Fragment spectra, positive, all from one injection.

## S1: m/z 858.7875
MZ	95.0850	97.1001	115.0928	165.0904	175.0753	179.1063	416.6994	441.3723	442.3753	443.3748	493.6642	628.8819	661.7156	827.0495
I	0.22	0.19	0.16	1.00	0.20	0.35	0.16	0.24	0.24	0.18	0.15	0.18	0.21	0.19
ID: Best ion formula, uncertain: C55H104NO5+. A better scan would help confirm this. (p = 0.79). Elutes at 28.3 min.
Chance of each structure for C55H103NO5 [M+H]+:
  CCCCCC=CCCCCCCCC(=O)OCCCCC=CCCCCCCC(=O)NC(CO)C(O)C=CCCCCCCCCCCCCCCCCCCCCCC: 3%
  CCCCCC=CCCCCCCCC(=O)OCCCCCCCCCCCCCC=CCCCCCCCCCC(=O)NC(CO)C(O)C=CCCCCCCCCCC: 3%
  CCCCCC=CCCCCCCCC(=O)OCCCCCCCCCCCC=CCCCCCCCCCC(=O)NC(CO)C(O)C=CCCCCCCCCCCCC: 3%
  CCCCCC=CCCCCCCCC(=O)OCCCCCCCCCCCCCCC=CCCCCCCCCCC(=O)NC(CO)C(O)C=CCCCCCCCCC: 3%
  not listed: 88%
Peak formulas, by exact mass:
  95.0850: C7H11+
  97.1001: C7H13+
  165.0904: C10H13O2+
  175.0753: C11H11O2+
  179.1063: C11H15O2+
  441.3723: C30H49O2+
  443.3748: C29H49NO2+•

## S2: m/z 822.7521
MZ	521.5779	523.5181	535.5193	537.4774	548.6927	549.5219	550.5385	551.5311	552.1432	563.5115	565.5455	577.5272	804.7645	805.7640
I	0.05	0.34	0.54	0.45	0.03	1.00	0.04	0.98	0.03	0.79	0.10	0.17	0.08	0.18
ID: C51H100NO6+; most likely C51H96O6 as [M+NH4]+. No structure assigned. Elutes at 27.8 min.

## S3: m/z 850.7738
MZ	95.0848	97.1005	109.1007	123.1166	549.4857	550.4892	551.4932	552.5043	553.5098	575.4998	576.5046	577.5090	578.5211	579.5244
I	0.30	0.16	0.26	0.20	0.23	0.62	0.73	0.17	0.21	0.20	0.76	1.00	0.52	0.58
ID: Composition C53H102NO6+; not identified further. The selected precursor is its M+2 isotope peak. Elutes at 28.0 min.

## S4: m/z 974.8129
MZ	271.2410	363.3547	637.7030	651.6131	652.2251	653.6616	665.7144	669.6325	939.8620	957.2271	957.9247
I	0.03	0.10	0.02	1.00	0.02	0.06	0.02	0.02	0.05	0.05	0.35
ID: Best ion formula, uncertain: C63H108NO6+. (p = 0.86). Elutes at 27.9 min.

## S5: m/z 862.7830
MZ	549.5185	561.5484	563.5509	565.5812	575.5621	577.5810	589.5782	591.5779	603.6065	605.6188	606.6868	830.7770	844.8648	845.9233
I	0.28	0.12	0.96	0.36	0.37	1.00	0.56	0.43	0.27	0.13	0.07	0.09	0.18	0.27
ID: Best ion formula, uncertain: C54H104NO6+. Elutes at 28.4 min.

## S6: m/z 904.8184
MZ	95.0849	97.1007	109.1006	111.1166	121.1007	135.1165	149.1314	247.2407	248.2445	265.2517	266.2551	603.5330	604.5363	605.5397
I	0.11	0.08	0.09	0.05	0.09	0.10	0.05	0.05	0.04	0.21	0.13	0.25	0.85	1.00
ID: Composition C57H108NO6+; not identified further. The selected precursor is its M+2 isotope peak. Elutes at 28.4 min.

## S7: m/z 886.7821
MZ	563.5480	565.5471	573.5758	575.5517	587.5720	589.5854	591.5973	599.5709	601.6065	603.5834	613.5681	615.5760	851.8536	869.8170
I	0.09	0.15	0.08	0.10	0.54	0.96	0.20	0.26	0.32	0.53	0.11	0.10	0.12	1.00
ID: Best ion formula, uncertain: C56H104NO6+. Some main peaks are unassigned, so the spectrum may be mixed. Elutes at 27.9 min.

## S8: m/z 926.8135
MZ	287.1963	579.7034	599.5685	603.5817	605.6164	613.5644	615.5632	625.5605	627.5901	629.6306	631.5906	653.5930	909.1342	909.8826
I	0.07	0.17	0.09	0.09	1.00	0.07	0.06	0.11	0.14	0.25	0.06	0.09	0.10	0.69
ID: Best ion formula, uncertain: C59H108NO6+. Elutes at 28.4 min.

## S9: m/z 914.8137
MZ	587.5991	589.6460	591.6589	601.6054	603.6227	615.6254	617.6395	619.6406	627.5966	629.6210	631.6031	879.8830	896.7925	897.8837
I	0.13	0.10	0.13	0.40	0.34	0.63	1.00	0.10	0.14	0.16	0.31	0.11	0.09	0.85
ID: Best ion formula, uncertain: C58H108NO6+. Elutes at 28.3 min.

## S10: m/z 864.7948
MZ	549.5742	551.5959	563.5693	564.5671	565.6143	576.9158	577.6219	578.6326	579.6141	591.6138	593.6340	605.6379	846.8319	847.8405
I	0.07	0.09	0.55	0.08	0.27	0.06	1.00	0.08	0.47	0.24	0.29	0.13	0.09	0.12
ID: Composition C54H106NO6+; not identified further. A better scan would help confirm this. Elutes at 28.3 min.

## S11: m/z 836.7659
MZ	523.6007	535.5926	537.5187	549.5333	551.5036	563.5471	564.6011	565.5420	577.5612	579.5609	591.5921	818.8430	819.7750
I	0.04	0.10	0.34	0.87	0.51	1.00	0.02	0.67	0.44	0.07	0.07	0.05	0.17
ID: Best ion formula, uncertain: C52H102NO6+. Elutes at 28.0 min.

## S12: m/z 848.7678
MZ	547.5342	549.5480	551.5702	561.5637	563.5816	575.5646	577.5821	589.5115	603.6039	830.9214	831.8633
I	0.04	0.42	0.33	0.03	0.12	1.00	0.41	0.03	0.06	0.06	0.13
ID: Best ion formula, uncertain: C53H102NO6+. Elutes at 28.2 min.

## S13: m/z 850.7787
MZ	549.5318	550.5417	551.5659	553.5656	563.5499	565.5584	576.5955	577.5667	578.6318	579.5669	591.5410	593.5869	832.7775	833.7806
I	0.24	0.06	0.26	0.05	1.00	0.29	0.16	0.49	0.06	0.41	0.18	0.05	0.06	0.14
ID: Best ion formula, uncertain: C53H104NO6+. A better scan would help confirm this. Elutes at 28.1 min.

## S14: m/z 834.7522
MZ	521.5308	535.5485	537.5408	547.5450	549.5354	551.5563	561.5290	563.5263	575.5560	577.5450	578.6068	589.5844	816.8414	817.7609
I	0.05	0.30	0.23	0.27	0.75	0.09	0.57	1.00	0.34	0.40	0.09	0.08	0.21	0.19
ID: Best ion formula, uncertain: C52H100NO6+. Elutes at 27.8 min.

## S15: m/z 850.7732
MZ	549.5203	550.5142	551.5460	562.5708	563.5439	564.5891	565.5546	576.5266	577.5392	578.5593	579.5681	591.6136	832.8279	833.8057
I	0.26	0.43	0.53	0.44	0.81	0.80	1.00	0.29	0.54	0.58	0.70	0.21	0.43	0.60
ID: Composition C53H102NO6+; not identified further. The selected precursor is its M+2 isotope peak. Elutes at 27.8 min.

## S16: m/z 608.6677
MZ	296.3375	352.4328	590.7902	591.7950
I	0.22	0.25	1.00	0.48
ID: Reads as inorganic or metal-containing ion. (p = 0.80). Elutes at 28.0 min.

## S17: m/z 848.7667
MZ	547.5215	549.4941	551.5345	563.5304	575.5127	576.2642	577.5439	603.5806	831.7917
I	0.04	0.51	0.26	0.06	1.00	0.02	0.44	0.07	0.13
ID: Composition C53H102NO6+; not identified further. Elutes at 28.0 min.

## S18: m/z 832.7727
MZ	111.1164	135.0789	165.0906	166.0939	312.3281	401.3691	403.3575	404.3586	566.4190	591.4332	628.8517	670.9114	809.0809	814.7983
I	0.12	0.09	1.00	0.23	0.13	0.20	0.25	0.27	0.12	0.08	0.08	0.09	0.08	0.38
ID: Best ion formula, uncertain: C53H102NO5+. A better scan would help confirm this. Elutes at 28.3 min.

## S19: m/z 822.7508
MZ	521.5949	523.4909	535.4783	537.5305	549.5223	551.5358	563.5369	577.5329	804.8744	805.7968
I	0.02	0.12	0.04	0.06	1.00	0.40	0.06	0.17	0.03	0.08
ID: Best ion formula, uncertain: C51H100NO6+. Elutes at 28.0 min.
Peak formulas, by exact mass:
  549.5223: C36H69O3+
  551.5358: C36H71O3+
  563.5369: C37H71O3+

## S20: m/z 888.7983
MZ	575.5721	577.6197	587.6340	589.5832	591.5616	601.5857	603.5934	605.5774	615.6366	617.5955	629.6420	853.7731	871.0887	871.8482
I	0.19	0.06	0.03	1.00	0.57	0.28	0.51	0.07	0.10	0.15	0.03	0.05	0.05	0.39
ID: Composition C56H106NO6+; not identified further. A better scan would help confirm this. Elutes at 28.3 min.

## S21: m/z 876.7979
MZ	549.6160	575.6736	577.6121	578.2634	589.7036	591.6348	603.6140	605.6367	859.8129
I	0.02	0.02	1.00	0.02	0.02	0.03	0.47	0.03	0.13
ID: Composition C55H106NO6+; not identified further. Class: Glycerolipids. A better scan would help confirm this. (p = 0.96). Elutes at 28.4 min.

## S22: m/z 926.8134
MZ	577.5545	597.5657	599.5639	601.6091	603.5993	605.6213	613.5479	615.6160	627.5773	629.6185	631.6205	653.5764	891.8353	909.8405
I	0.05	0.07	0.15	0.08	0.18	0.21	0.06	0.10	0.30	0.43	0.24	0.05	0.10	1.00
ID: Best ion formula, uncertain: C59H108NO6+. Elutes at 28.2 min.

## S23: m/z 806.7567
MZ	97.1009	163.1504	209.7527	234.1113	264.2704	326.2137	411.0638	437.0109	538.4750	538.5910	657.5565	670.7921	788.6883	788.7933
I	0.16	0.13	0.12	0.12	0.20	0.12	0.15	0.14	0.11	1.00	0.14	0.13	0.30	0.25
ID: Best ion formula, uncertain: C51H100NO5+. Elutes at 28.2 min.

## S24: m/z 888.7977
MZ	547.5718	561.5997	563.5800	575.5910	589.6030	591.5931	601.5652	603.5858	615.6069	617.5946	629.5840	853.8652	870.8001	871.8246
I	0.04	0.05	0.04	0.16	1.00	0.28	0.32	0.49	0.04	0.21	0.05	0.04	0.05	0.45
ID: Best ion formula, uncertain: C56H106NO6+. A better scan would help confirm this. Elutes at 28.1 min.

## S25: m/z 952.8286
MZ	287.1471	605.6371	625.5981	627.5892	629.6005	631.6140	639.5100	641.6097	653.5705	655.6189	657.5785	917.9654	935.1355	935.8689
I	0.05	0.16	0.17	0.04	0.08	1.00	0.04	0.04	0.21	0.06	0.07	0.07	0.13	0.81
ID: C61H110NO6+; most likely C61H106O6 as [M+NH4]+. No structure assigned. (p = 0.79). Elutes at 28.3 min.
Peak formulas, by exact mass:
  287.1471: C14H23O6+
  627.5892: C39H79O5+
  629.6005: C46H77+
  631.6140: C46H79+
  653.5705: C40H77O6+
  655.6189: C41H83O5+
  657.5785: C43H77O4+

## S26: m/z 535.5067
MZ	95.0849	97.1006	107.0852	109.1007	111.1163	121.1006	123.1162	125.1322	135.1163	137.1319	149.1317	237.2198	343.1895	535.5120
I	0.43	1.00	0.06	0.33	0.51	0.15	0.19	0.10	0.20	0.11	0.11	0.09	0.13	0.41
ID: Ranked ion formulas (unconfirmed): C35H67O3+ (87% of fragment height). Assuming C35H67O3+: main product ions: 237.2198 C16H29O+, 149.1317 C11H17+, 137.1319 C10H17+, 135.1163 C10H15+, 125.1322 C9H17+, 123.1162 C9H15+, 121.1006 C9H13+, 111.1163 C8H15+, 109.1007 C8H13+, 107.0852 C8H11+, 97.1006 C7H13+, 95.0849 C7H11+. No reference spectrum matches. Elutes at 28.2 min.

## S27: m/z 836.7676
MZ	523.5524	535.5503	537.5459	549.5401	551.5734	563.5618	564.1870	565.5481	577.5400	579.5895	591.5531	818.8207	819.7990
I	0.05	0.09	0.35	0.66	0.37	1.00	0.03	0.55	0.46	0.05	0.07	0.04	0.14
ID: Best ion formula, uncertain: C52H102NO6+. (p = 0.52). Elutes at 28.2 min.
Peak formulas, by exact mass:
  551.5734: C37H75O2+

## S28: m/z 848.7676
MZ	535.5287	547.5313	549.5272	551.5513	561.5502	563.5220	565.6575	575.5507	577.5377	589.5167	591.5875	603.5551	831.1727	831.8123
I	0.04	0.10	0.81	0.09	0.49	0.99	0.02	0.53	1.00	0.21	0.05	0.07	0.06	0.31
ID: Best ion formula, uncertain: C53H102NO6+. Elutes at 27.8 min.

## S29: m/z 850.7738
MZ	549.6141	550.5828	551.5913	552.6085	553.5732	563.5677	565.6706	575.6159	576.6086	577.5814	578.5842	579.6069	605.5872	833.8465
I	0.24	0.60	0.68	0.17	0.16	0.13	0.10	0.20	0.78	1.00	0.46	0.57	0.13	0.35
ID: Best ion formula, uncertain: C53H102NO6+. The selected precursor is its M+2 isotope peak. Elutes at 28.0 min.

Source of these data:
Source given for the study: soil microbial community
MS platform: LTQ Orbitrap Velos Pro
Method: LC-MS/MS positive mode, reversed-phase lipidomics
Time: 30 min after wet-up
Material: arid grassland soil
Treatment: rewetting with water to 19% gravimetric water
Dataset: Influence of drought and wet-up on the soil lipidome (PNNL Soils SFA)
Tags: soil lipidomics, drought, wet-up
